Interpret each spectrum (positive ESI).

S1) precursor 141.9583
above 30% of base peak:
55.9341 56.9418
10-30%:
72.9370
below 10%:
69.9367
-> Reads as inorganic or metal-containing ion. RT 13.8 min.

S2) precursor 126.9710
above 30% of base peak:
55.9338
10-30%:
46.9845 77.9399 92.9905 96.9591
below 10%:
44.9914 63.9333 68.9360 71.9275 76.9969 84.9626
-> Reads as inorganic or metal-containing ion. RT 13.8 min.

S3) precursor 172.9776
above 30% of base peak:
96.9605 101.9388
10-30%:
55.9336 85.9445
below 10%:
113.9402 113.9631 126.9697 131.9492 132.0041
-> Reads as inorganic or metal-containing ion. RT 13.9 min.

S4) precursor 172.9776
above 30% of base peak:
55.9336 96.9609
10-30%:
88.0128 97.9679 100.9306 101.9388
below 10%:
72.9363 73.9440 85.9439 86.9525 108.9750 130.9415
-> Reads as inorganic or metal-containing ion. RT 13.9 min.

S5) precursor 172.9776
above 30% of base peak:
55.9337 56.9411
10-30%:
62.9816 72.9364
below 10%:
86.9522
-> Reads as inorganic or metal-containing ion. RT 13.9 min.

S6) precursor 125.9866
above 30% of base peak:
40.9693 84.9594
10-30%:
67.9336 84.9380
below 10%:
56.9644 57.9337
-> Reads as inorganic or metal-containing ion. A better scan would help confirm this. RT 13.9 min.

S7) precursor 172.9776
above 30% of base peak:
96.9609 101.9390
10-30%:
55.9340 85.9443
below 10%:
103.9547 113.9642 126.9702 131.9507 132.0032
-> Reads as inorganic or metal-containing ion. RT 13.9 min.

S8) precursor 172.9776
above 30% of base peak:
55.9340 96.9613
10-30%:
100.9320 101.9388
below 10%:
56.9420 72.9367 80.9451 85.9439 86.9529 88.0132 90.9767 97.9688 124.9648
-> Reads as inorganic or metal-containing ion. RT 13.9 min.

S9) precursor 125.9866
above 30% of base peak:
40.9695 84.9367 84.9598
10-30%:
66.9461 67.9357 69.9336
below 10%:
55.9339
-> Reads as inorganic or metal-containing ion. RT 13.9 min.

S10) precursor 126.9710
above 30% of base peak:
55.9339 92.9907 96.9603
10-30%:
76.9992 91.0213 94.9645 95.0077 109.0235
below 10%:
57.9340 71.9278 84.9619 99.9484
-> Reads as inorganic or metal-containing ion. RT 13.9 min.

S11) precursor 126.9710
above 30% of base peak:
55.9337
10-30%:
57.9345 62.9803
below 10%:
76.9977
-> Best ion formula, uncertain: C3H5Cl2O+. Much of the strong signal is not assigned to this ion. RT 13.9 min.

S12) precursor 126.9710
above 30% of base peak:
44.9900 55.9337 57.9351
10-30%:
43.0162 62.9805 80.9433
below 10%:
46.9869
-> Reads as inorganic or metal-containing ion. A better scan would help confirm this. RT 13.9 min.

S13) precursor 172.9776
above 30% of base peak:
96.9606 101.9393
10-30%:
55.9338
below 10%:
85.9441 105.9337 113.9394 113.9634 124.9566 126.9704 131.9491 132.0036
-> Reads as inorganic or metal-containing ion. RT 13.9 min.

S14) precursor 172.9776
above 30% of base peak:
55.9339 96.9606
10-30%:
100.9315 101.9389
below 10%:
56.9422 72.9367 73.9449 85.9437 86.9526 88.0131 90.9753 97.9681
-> Reads as inorganic or metal-containing ion. RT 13.9 min.

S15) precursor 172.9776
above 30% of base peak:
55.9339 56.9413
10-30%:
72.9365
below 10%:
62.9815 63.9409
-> Reads as inorganic or metal-containing ion. RT 13.9 min.

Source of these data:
Organism or sample type: Penicillium atrosanguineum
MS platform: 6545 Q-TOF LC/MS
Preparation in this study: Fungal culture extracts analysed by LC-MS on an Agilent 6545 Q-TOF.
Title: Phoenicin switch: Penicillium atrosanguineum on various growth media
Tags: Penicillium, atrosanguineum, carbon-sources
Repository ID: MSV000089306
